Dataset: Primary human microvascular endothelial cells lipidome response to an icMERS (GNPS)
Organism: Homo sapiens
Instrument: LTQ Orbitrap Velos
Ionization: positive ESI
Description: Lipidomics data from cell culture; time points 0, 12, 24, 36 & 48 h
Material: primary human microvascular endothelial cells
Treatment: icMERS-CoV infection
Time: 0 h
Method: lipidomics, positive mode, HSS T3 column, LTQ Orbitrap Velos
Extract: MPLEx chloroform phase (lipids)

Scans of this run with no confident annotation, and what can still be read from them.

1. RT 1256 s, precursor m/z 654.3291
strong (>30%): 581.241 [C29H43O8P2+ (loss of C4H11N)] 637.303 [C33H51O8P2+ (loss of NH3)]
medium (5-30%): 157.906 199.161 200.236 [C13H30N+] 341.986 384.090 460.504 509.948 525.177 [C25H35O8P2+] 598.210 605.876
Interpretation: Ion formula probably C33H54NO8P2+. (p = 0.58).
Ranked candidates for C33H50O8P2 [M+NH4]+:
  CC(C)(C)c1ccc(OP2(=O)OCC3(CO2)COP(=O)(Oc2ccc(C(C)(C)C)cc2C(C)(C)C)OC3)c(C(C)(C)C)c1, p=33%
  something else, p=67%

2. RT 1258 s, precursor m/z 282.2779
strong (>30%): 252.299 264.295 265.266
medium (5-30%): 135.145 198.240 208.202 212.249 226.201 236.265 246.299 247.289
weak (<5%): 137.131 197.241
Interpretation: Ion formula probably C18H36NO+.

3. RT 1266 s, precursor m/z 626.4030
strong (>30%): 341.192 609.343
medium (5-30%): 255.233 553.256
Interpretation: Composition C37H56NO7+; not identified further. This scan alone may not settle the call. Much of the strong signal is not assigned to this ion.

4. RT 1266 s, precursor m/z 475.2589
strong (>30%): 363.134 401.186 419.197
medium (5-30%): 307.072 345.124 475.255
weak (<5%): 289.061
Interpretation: Precursor loses C4H8 to 419.197. Tentative formulas, best first: C27H40O5P+ 0.55. If right, neutral C27H39O5P, [M+H]+. Assuming C27H40O5P+: assigned ions: 419.197 C23H32O5P+, 401.186 C23H30O4P+, 363.134 C19H24O5P+, 345.124 C19H22O4P+, 307.072 C15H16O5P+, 289.061 C15H14O4P+. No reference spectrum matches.

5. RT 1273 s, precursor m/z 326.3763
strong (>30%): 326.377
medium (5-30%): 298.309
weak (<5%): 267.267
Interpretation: Ion formula probably C22H48N+. This scan alone may not settle the call.

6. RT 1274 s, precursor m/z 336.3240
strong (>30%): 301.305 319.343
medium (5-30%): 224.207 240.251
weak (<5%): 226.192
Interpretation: Composition C22H42NO+; not identified further. This scan alone may not settle the call. Much of the strong signal is not assigned to this ion.

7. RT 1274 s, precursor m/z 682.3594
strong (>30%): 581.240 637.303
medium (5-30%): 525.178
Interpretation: Precursor loses C2H7N to 637.303. Tentative formulas, best first: C31H56NO15+ 0.39. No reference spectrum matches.

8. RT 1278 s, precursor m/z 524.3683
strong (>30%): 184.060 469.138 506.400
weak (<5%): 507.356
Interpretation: Ion formula probably C26H55NO7P+. Much of the strong signal is not assigned to this ion.
